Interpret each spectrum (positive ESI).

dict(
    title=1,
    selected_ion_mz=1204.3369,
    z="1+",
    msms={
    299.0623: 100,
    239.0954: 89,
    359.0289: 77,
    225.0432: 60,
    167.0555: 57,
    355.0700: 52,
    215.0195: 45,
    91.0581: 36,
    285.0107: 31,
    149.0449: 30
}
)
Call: Not annotated. tR 12.7 min.

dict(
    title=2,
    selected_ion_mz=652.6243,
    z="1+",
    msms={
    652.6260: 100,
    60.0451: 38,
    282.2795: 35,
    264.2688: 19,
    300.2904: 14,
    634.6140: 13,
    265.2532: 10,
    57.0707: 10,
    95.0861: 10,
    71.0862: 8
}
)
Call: Ion C41H82NO4+, likely [M+H]+ of C41H81NO4; structure open. tR 12.2 min.
Annotated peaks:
  57.0707 C4H9+
  60.0451 C2H6NO+
  71.0862 C5H11+
  95.0861 C7H11+
  264.2688 C18H34N+
  265.2532 C18H33O+
  282.2795 C18H36NO+
  300.2904 C18H38NO2+
  634.6140 C41H80NO3+
  652.6260 C41H82NO4+ (precursor)

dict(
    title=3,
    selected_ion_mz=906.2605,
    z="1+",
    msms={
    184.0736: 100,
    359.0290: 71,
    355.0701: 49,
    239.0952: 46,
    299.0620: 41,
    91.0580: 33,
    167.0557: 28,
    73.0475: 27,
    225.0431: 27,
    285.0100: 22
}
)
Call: Reads as siloxane background ion. tR 12.5 min.

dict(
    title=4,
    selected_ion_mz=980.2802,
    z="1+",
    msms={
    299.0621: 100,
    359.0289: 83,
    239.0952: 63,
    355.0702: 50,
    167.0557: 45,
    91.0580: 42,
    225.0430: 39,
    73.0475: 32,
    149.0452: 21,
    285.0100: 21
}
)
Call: Low-mass fragments fit 149.0452 C5H9O5+. tR 12.4 min.

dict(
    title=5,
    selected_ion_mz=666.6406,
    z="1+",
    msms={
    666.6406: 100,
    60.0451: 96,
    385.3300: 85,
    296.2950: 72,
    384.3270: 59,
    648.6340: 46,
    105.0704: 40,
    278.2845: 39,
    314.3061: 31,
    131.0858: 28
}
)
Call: Ion C42H84NO4+, likely [M+H]+ of C42H83NO4; structure open. tR 12.4 min.
Annotated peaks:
  60.0451 C2H6NO+
  105.0704 C8H9+
  131.0858 C10H11+
  278.2845 C19H36N+
  296.2950 C19H38NO+
  314.3061 C19H40NO2+
  648.6340 C42H82NO3+
  666.6406 C42H84NO4+ (precursor)

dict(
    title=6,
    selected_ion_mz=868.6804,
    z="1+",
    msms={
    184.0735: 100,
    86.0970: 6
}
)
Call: Ion C50H95NO8P+, likely [M+H]+ of C50H94NO8P; structure open. tR 12.0 min.
Annotated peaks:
  86.0970 C5H12N+
  184.0735 C5H15NO4P+

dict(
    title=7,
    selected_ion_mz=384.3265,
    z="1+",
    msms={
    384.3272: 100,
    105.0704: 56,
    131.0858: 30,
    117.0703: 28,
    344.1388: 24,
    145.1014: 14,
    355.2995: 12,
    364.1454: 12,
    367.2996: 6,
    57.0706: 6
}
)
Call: Ion formula probably C26H42NO+. tR 12.0 min.
Annotated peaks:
  57.0706 C4H9+
  105.0704 C8H9+
  117.0703 C9H9+
  131.0858 C10H11+
  145.1014 C11H13+
  384.3272 C26H42NO+ (precursor)

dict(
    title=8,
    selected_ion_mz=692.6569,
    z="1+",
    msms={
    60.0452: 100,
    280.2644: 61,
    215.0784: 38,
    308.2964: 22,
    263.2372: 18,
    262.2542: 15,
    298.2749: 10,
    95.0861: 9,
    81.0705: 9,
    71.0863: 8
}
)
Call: Probably Cer 44:1;O4, C44H87NO5, as [M+H-H2O]+. tR 12.8 min.
Annotated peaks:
  60.0452 C2H6NO+
  71.0863 C5H11+
  81.0705 C6H9+
  95.0861 C7H11+
  262.2542 C18H32N+
  263.2372 C18H31O+
  280.2644 C18H34NO+
  298.2749 C18H36NO2+
  308.2964 C20H38NO+

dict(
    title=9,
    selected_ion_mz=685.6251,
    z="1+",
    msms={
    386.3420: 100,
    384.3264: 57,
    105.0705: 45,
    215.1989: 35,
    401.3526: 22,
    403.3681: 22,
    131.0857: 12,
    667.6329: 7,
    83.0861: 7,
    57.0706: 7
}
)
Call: Ion formula probably C44H81N2O3+. tR 12.7 min.
Annotated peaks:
  57.0706 C4H9+
  83.0861 C6H11+
  105.0705 C8H9+
  131.0857 C10H11+
  384.3264 C26H42NO+
  386.3420 C26H44NO+

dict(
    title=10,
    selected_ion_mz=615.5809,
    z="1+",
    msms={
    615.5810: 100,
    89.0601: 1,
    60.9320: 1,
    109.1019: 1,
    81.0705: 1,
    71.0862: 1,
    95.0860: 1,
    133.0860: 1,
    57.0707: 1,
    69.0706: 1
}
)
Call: [M+Na]+ of C38H76N2O2; probably CCCCCCCCCCCCCCCCCC(=O)NCCNC(=O)CCCCCCCCCCCCCCCCC or a near isomer. Class: Fatty Acyls. Another ion of the same compound would help confirm this. tR 12.4 min.
Annotated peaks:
  57.0707 C4H9+
  69.0706 C5H9+
  71.0862 C5H11+
  81.0705 C6H9+
  95.0860 C7H11+
  109.1019 C8H13+
  615.5810 C38H76N2NaO2+ (precursor)

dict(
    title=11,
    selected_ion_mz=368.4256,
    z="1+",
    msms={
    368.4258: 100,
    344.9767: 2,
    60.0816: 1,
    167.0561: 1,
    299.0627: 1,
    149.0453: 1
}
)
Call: Reads as siloxane background ion. tR 12.4 min.

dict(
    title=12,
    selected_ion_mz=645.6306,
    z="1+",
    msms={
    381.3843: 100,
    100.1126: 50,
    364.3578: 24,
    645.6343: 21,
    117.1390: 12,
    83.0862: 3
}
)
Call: [M+H]+ of C42H80N2O2; a weak lead is N-[6-[[(Z)-octadec-9-enoyl]amino]hexyl]octadec-9-enamide, CCCCCCCCC=CCCCCCCCC(=O)NCCCCCCNC(=O)CCCCCCCC=CCCCCCCCC or something close to it. tR 12.4 min.
Structure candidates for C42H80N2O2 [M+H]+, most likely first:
  N-[6-[[(Z)-octadec-9-enoyl]amino]hexyl]octadec-9-enamide, CCCCCCCCC=CCCCCCCCC(=O)NCCCCCCNC(=O)CCCCCCCC=CCCCCCCCC (44%)
  not listed (56%)
Annotated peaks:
  100.1126 C6H14N+
  117.1390 C6H17N2+
  364.3578 C24H46NO+
  381.3843 C24H49N2O+
  645.6343 C42H81N2O2+ (precursor)

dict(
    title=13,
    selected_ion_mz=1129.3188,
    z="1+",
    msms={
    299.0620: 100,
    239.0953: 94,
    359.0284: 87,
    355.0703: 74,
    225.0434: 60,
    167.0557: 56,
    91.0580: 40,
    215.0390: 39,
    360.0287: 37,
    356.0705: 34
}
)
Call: Unknown. tR 12.6 min.

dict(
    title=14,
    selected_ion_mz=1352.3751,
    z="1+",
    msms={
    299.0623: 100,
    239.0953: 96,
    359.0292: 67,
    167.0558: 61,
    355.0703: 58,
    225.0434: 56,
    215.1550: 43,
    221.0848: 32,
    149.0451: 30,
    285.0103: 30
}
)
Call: Low-mass fragments fit 149.0451 C5H9O5+. tR 12.5 min.

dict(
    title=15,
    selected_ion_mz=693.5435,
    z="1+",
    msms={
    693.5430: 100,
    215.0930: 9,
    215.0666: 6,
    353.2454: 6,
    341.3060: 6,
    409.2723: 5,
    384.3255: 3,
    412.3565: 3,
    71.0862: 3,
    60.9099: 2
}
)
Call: Low-mass fragments fit 71.0862 C5H11+. tR 12.1 min.

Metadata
Organism: Danio rerio
MS platform: Thermo Q Exactive HF-X Orbitrap
Preparation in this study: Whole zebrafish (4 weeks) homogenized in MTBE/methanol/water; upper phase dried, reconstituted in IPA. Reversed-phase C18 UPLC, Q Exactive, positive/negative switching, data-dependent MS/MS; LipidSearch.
Sample metadata: material: muscle; time: 4 weeks; method: reversed phase C18, positive/negative switching, lipidomics; genotype: tango2 mutant; chromatography: Reversed phase; ACQUITY UPLC BEH C18 (100 x 2.1mm,1.7um)
Project: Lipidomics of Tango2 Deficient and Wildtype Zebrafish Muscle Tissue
